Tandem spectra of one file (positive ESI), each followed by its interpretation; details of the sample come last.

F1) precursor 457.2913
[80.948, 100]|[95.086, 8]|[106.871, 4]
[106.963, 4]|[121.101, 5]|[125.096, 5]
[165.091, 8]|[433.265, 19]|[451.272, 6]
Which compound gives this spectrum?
Small ions: 165.091 C10H13O2+, 125.096 C8H13O+, 95.086 C7H11+. No confident formula. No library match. Elutes at 6.8 min.

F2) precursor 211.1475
[81.034, 24]|[81.070, 13] C6H9+ (loss of C10H10)|[83.049, 11]
[83.086, 14] C6H11+ (loss of C10H8)|[119.086, 12] C9H11+ (loss of C7H8)|[155.086, 12] C12H11+ (loss of C4H8)
[169.101, 29] C13H13+ (loss of C3H6)|[193.123, 13]|[196.124, 18] C15H16+•
[211.148, 100] C16H19+ precursor
Identity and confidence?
Ion formula C16H19+; adduct and structure open. This scan alone may not settle the call. Estimated probability 0.96. Elutes at 5.8 min.

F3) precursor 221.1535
[81.070, 17] C6H9+ (loss of C8H12O2)|[95.086, 36] C7H11+ (loss of C7H10O2)|[107.085, 38] C8H11+ (loss of C6H10O2)
[119.086, 28] C9H11+ (loss of C5H10O2)|[156.970, 41]|[161.133, 100] C12H17+ (loss of C2H4O2)
[175.148, 37] C13H19+ (loss of CH2O2)|[185.133, 28] C14H17+ (loss of 2 H2O)|[203.143, 51] C14H19O+ (loss of H2O)
[221.153, 100] C14H21O2+ precursor
Best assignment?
Likely formula C14H20O2 ([M+H]+, ion C14H21O2+). Estimated probability 0.84. Elutes at 5.4 min.

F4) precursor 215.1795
[81.070, 5] C6H9+ (loss of C10H14)|[95.085, 11] C7H11+ (loss of C9H12)|[107.085, 6] C8H11+ (loss of C8H12)
[121.101, 10] C9H13+ (loss of C7H10)|[133.101, 7] C10H13+ (loss of C6H10)|[145.101, 8] C11H13+ (loss of C5H10)
[151.939, 29]|[159.117, 11] C12H15+ (loss of C4H8)|[173.133, 5] C13H17+ (loss of C3H6)
[215.180, 100] C16H23+ precursor
Identity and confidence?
Ion formula C16H23+; adduct and structure open. Estimated probability 0.93. Elutes at 7.3 min.

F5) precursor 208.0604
[84.960, 29]|[95.086, 6]|[102.971, 3]
[115.964, 11]|[117.959, 4]|[125.987, 4]
[133.101, 4]|[143.997, 5]|[149.060, 3]
[162.055, 100] C9H8NO2+ (loss of CH2O2)
Best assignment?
Likely formula C10H9NO4 ([M+H]+, ion C10H10NO4+). This scan alone may not settle the call. Estimated probability 0.80. Elutes at 6.3 min.

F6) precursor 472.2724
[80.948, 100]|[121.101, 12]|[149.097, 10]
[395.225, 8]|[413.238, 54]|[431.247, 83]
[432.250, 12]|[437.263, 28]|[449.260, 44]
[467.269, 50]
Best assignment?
Small ions: 121.101 C9H13+. No confident formula. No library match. Elutes at 5.4 min.

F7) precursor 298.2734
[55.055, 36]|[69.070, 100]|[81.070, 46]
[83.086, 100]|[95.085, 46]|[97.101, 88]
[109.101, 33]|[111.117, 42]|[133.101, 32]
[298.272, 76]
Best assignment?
Ranked ion formulas (unconfirmed): C18H36NO2+ 0.86. Assuming C18H36NO2+: main product ions: 133.101 C10H13+, 111.117 C8H15+, 109.101 C8H13+, 97.101 C7H13+, 95.085 C7H11+, 83.086 C6H11+, 81.070 C6H9+, 69.070 C5H9+, 55.055 C4H7+. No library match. Elutes at 4.8 min.

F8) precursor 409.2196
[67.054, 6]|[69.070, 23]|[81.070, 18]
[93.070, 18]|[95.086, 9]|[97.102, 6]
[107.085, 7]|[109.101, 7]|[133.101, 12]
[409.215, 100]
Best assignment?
Ranked ion formulas (unconfirmed): C20H34NaO7+ 0.50. Top candidate: [M+Na]+ of C20H34O7. Assuming C20H34NaO7+: assigned ions: 133.101 C10H13+, 109.101 C8H13+, 107.085 C8H11+, 97.102 C7H13+, 95.086 C7H11+, 93.070 C7H9+, 81.070 C6H9+, 69.070 C5H9+, 67.054 C5H7+. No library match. Elutes at 5.6 min.

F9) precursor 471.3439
[69.070, 8] C5H9+|[93.070, 6] C7H9+|[97.101, 6] C7H13+
[98.984, 10]|[155.010, 12]|[261.783, 6]
[338.189, 6]|[383.325, 6]|[471.346, 100] C28H48NaO4+ precursor
Identity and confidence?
Ion formula probably C28H48NaO4+. Estimated probability 0.62. Elutes at 6.8 min.
Candidates for C28H48O4 [M+Na]+, with the chance of each: Typhasterol, CC(C)C(C)C(O)C(O)C(C)C1CCC2C3CC(=O)C4CC(O)CCC4(C)C3CCC12C (29%); none of these (71%)

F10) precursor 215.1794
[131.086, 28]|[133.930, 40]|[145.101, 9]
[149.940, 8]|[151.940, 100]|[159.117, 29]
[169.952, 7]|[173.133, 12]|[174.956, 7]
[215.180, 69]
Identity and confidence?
Ion formula C16H23+; adduct and structure open. This scan alone may not settle the call. Some main peaks are unassigned, so the spectrum may be mixed. Elutes at 8.0 min.

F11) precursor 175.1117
[91.054, 3] C7H7+ (loss of C5H8O)|[92.900, 4]|[105.070, 12] C8H9+ (loss of C4H6O)
[119.085, 16] C9H11+ (loss of C3H4O)|[131.087, 3]|[133.101, 5] C10H13+ (loss of C2H2O)
[147.116, 12] C11H15+ (loss of CO)|[151.938, 24]|[160.088, 5] C11H12O+•
[175.112, 100] C12H15O+ precursor
Best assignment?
Ion formula C12H15O+; adduct and structure open. Estimated probability 0.99. Elutes at 6.1 min.

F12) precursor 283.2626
[67.055, 32] C5H7+|[69.070, 100] C5H9+|[71.086, 55] C5H11+
[81.070, 48] C6H9+|[95.086, 41] C7H11+ (loss of C11H24O2)|[109.101, 29] C8H13+ (loss of C10H22O2)
[121.101, 56] C9H13+ (loss of C9H22O2)|[133.087, 32]|[135.117, 48] C10H15+ (loss of C8H20O2)
[149.133, 41] C11H17+ (loss of C7H18O2)
What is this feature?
Likely formula C18H34O2 ([M+H]+, ion C18H35O2+). Estimated probability 0.89. Elutes at 6.8 min.

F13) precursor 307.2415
[81.070, 8] C6H9+|[93.070, 12] C7H9+|[95.085, 14] C7H11+
[109.102, 8] C8H13+ (loss of C15H18)|[157.101, 7] C12H13+ (loss of C11H18)|[191.107, 16]
[199.150, 8]|[225.164, 12] C17H21+ (loss of C6H10)|[289.178, 9]
[307.242, 100] C23H31+ precursor
What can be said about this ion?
Ion formula C23H31+; adduct and structure open. This ion alone may not settle the call. Estimated probability 0.93. Elutes at 5.1 min.

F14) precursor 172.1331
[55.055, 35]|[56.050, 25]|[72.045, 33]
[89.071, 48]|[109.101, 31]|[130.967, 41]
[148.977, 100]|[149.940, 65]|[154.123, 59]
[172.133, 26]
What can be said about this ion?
Likely formula C9H17NO2 ([M+H]+, ion C9H18NO2+). Elutes at 5.1 min.

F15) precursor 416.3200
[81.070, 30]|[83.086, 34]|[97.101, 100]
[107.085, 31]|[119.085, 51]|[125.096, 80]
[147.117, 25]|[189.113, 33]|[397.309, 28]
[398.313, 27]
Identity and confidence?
Small ions: 147.117 C11H15+, 125.096 C8H13O+, 119.085 C9H11+, 107.085 C8H11+, 97.101 C7H13+, 83.086 C6H11+, 81.070 C6H9+. Ranked ion formulas (unconfirmed): C23H46NO3S+ 0.18. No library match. Elutes at 5.5 min.

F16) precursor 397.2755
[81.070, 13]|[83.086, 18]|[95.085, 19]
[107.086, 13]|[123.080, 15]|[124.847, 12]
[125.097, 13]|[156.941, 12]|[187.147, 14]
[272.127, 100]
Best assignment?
Small ions: 125.097 C8H13O+, 123.080 C8H11O+, 107.086 C8H11+, 95.085 C7H11+, 83.086 C6H11+, 81.070 C6H9+. No confident formula. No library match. Elutes at 4.7 min.

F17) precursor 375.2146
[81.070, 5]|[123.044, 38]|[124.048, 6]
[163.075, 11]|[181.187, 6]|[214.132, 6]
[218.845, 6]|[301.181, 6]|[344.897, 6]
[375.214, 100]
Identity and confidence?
Small ions: 123.044 C7H7O2+, 81.070 C6H9+. No confident formula. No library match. Elutes at 6.3 min.

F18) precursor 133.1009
[79.055, 4] C6H7+ (loss of C4H6)|[89.002, 28]|[91.054, 55] C7H7+ (loss of C3H6)
[92.057, 4]|[92.900, 7]|[93.070, 4] C7H9+ (loss of C3H4)
[98.007, 20]|[105.070, 81] C8H9+ (loss of C2H4)|[117.959, 5]
[133.101, 100] C10H13+ precursor
Identity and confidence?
Likely formula C10H14O ([M+H-H2O]+, ion C10H13+). This scan alone may not settle the call. Estimated probability 0.89. Elutes at 7.2 min.
Candidates for C10H14O [M+H-H2O]+, with the chance of each: 4-tert-Butylphenol, CC(C)(C)c1ccc(O)cc1 (12%); p-Cymen-8-ol, Cc1ccc(C(C)(C)O)cc1 (4%); Cuminyl alcohol, CC(C)c1ccc(CO)cc1 (3%); none of these (81%)

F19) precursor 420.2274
[56.924, 3]|[83.086, 3]|[125.885, 3]
[126.091, 4]|[130.065, 27] C9H8N+|[159.117, 3]
[166.086, 26] C9H12NO2+|[294.133, 14]|[295.143, 100] C18H19N2O2+ (loss of C7H11NO)
[296.146, 6]
What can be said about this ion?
Ion formula probably C25H30N3O3+. Estimated probability 0.61. Elutes at 4.8 min.

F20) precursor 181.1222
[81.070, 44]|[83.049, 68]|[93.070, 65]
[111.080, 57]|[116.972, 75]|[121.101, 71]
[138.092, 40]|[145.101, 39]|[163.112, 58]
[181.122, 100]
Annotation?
Precursor loses H2O to 163.112, 2 H2O to 145.101, C2H4O2 to 121.101. Small ions: 163.112 C11H15O+, 138.092 C8H12NO+, 121.101 C9H13+, 111.080 C7H11O+, 93.070 C7H9+, 83.049 C5H7O+, 81.070 C6H9+. No confident formula. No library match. Elutes at 4.8 min.

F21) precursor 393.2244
[51.934, 5]|[54.911, 5]|[55.959, 5]
[95.085, 5] C7H11+|[239.125, 29] C11H20NaO4+ (loss of C9H14O2)|[277.140, 40] C14H22NaO4+ (loss of C6H12O2)
[310.824, 7]|[322.706, 6]|[385.007, 7]
[393.223, 100] C20H34NaO6+ precursor
Identity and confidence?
Ion formula probably C20H34NaO6+. Estimated probability 0.71. Elutes at 6.8 min.

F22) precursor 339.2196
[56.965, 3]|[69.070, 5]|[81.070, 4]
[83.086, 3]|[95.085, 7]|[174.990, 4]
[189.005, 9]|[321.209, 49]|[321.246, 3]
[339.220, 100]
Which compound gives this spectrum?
Precursor loses H2O to 321.209. Small ions: 95.085 C7H11+, 83.086 C6H11+, 81.070 C6H9+, 69.070 C5H9+. Ranked ion formulas (unconfirmed): C19H32ClN2O+ 0.14. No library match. Elutes at 7.0 min.

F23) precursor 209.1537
[67.055, 7] C5H7+ (loss of C8H14O2)|[69.070, 10] C5H9+ (loss of C8H12O2)|[79.054, 10] C6H7+ (loss of C7H14O2)
[117.959, 11]|[121.101, 11] C9H13+ (loss of C4H8O2)|[149.060, 9]
[149.133, 7] C11H17+ (loss of C2H4O2)|[151.112, 8] C10H15O+ (loss of C3H6O)|[173.133, 7] C13H17+ (loss of 2 H2O)
[209.153, 100] C13H21O2+ precursor
Annotation?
Ion formula C13H21O2+; adduct and structure open. Estimated probability 0.92. Elutes at 5.7 min.

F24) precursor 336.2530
[93.070, 4] C7H9+|[107.085, 3] C8H11+|[193.121, 3]
[290.211, 20] C18H28NO2+ (loss of C2H6O)|[308.221, 5]|[309.863, 3]
[336.254, 100] C20H34NO3+ precursor
Which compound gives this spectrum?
Ion formula probably C20H34NO3+. Estimated probability 0.85. Elutes at 4.8 min.
Candidates for C20H33NO3 [M+H]+, with the chance of each: ethyl 4-(11-hydroxyundecylamino)benzoate, CCOC(=O)c1ccc(NCCCCCCCCCCCO)cc1 (22%); CCOC(=O)C(=C(C)CC)C1=C(NCC(=O)C(C)CC)CCCC1 (6%); CCOC(=O)CC1(CN2CC3(CCCCC3)CC2=O)CCCCC1 (in silico) (3%); none of these (69%)

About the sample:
Source: Homo sapiens
Instrument: Q Exactive
Extract: ethanol-water (9:1)
Time: visit 1
Material: stool
Treatment: baseline (normal sleep)
Method: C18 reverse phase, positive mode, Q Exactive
Title: ONR Primary - Stool
Tags: metabolomics, GNPS, Humans, Sleep
Accession: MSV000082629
